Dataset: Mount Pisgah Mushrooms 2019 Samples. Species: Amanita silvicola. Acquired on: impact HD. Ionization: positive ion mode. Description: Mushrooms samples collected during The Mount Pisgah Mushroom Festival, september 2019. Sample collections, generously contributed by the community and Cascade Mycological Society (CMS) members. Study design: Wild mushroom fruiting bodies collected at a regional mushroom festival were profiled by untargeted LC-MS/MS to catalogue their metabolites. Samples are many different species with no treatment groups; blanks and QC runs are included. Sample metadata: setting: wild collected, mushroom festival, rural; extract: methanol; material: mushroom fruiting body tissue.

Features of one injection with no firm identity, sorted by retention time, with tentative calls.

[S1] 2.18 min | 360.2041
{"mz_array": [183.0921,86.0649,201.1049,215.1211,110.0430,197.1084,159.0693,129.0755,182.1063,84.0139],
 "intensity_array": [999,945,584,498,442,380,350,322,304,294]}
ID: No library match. No formula scored well.

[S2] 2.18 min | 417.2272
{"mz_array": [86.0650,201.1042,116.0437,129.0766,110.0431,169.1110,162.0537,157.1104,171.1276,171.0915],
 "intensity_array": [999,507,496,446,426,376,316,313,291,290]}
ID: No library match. No formula scored well. Fragments with one fitting formula: 171.0915 C11H11N2+.

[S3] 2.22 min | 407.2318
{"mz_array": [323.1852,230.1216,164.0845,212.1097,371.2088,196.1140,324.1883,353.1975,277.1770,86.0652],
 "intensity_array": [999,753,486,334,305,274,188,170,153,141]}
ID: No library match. No formula scored well. Mass differences fit 2 H2O to 371.2088.

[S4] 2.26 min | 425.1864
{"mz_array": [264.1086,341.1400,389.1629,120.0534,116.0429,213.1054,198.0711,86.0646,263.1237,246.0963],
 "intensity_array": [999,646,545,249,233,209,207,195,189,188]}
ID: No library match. No formula scored well. Mass differences fit 2 H2O to 389.1629.

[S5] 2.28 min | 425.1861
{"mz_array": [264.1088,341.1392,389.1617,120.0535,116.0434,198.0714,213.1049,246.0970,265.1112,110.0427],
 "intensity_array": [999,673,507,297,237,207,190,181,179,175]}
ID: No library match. No formula scored well.

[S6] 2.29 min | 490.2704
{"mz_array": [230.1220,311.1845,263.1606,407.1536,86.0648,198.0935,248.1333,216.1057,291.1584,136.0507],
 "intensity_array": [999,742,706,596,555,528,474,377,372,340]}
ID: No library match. No formula scored well.

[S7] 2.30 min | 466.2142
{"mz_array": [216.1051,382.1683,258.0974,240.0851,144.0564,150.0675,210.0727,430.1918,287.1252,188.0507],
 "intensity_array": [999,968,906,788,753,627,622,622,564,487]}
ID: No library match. No formula scored well. Mass differences fit 2 H2O to 430.1918.

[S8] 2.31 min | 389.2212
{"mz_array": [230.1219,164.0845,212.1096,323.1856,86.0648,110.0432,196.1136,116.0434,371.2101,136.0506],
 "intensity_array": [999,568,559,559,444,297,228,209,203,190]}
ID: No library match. No formula scored well. Mass differences fit H2O to 371.2101.

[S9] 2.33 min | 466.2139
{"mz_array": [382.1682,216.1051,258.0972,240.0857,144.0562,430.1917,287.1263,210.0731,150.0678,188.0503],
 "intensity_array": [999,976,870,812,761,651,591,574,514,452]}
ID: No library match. No formula scored well. Mass differences fit 2 H2O to 430.1917.

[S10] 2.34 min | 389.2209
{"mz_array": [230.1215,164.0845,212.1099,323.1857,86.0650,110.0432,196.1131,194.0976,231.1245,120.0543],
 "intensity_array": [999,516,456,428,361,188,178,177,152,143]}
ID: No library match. No formula scored well.

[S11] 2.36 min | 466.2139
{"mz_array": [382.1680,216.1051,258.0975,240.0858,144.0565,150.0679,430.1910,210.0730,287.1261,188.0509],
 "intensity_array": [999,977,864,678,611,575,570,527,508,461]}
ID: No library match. No formula scored well. Mass differences fit 2 H2O to 430.1910.

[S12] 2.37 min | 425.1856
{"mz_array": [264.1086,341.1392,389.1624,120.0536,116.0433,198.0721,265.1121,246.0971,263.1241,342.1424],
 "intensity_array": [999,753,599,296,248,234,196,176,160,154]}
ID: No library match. No formula scored well. Mass differences fit 2 H2O to 389.1624.

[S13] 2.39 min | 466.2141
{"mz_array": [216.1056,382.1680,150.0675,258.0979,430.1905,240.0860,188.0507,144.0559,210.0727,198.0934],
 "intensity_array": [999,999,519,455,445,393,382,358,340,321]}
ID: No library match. No formula scored well. Mass differences fit 2 H2O to 430.1905.

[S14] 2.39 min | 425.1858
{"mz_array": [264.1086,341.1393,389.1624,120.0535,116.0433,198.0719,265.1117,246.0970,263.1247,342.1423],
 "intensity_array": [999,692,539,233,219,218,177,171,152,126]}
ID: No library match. No formula scored well. Mass differences fit 2 H2O to 389.1624.

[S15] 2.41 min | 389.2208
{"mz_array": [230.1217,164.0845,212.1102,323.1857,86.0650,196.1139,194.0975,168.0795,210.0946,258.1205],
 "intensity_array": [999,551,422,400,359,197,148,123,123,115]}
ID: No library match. No formula scored well.

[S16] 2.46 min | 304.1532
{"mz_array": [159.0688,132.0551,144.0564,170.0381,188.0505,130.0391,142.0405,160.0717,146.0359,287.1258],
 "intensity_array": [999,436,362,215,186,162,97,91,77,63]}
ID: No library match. No formula scored well. Fragments with one fitting formula: 132.0551 C7H6N3+, 130.0391 C7H4N3+.

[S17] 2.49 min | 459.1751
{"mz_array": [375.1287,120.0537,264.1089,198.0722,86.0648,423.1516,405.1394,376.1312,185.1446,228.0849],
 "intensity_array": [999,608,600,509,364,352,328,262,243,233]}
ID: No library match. No formula scored well. Mass differences fit 2 H2O to 423.1516.

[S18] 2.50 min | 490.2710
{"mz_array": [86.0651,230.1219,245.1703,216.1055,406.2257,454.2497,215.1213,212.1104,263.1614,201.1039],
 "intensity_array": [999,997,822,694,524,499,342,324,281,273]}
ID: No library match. No formula scored well. Mass differences fit 2 H2O to 454.2497.

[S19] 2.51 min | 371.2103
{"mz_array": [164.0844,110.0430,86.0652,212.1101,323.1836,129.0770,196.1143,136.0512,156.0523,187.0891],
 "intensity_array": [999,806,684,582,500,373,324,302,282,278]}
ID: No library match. No formula scored well.

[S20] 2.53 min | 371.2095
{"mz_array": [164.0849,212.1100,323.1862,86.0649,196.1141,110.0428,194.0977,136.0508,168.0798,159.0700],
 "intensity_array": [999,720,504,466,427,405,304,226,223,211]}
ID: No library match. No formula scored well.

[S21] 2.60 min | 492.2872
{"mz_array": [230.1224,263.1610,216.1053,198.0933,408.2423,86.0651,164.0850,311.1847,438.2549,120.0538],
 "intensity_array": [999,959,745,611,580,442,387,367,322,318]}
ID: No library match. No formula scored well. Mass differences fit 3 H2O to 438.2549.

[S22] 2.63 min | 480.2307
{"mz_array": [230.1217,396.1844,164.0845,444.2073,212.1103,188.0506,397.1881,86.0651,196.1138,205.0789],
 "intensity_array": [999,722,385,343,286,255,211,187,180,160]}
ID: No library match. No formula scored well. Mass differences fit 2 H2O to 444.2073.

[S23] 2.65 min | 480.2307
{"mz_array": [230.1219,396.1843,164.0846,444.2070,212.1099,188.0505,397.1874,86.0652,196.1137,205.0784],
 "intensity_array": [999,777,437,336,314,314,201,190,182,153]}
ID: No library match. No formula scored well. Mass differences fit 2 H2O to 444.2070.

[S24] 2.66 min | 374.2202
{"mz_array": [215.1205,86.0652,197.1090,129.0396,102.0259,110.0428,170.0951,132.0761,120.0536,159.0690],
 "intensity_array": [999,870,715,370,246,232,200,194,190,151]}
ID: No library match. No formula scored well.

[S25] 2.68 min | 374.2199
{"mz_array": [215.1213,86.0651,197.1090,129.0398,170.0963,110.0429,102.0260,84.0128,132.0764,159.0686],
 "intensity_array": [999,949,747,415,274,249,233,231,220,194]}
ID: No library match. No formula scored well. Fragments with one fitting formula: 170.0963 C12H12N+.

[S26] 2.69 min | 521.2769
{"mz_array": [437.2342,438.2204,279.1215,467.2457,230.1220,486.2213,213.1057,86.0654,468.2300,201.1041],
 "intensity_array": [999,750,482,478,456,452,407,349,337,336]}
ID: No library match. No formula scored well. Mass differences fit 3 H2O to 467.2457.

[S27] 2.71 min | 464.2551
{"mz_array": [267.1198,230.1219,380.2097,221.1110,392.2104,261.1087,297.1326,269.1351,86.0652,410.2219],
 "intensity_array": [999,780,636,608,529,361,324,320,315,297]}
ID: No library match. No formula scored well. Mass differences fit 3 H2O to 410.2219.

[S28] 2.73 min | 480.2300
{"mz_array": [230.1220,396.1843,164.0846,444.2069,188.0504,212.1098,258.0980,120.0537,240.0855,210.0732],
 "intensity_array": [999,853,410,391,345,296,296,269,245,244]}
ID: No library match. No formula scored well. Mass differences fit 2 H2O to 444.2069.

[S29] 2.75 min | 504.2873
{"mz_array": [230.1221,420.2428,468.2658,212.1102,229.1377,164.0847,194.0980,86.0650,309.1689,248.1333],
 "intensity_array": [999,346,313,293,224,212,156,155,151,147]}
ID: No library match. No formula scored well. Mass differences fit 2 H2O to 468.2658.

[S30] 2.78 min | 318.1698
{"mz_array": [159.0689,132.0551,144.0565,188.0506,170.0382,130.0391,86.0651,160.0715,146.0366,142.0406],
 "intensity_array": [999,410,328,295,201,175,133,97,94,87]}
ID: Best ion formula, uncertain: C18H24NO4+. A better scan would help confirm this.

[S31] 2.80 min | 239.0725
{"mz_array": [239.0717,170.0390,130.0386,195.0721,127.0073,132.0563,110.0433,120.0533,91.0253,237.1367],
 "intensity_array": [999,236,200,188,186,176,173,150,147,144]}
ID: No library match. No formula scored well.

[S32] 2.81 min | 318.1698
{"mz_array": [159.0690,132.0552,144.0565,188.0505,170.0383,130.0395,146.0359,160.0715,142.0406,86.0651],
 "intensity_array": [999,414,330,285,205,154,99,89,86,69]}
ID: Best ion formula, uncertain: C18H24NO4+. A better scan would help confirm this.

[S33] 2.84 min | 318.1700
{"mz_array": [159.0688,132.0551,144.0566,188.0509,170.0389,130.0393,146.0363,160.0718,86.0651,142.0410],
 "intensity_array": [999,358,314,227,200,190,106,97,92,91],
 "ann": ["C10H9NO+•","","C10H8O+•","","","","C9H6O2+•","","",""]}
ID: Best ion formula, uncertain: C18H24NO4+. A better scan would help confirm this.

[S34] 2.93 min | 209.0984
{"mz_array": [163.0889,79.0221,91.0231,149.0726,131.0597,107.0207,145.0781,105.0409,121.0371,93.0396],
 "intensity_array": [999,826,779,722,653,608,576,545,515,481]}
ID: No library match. No formula scored well.
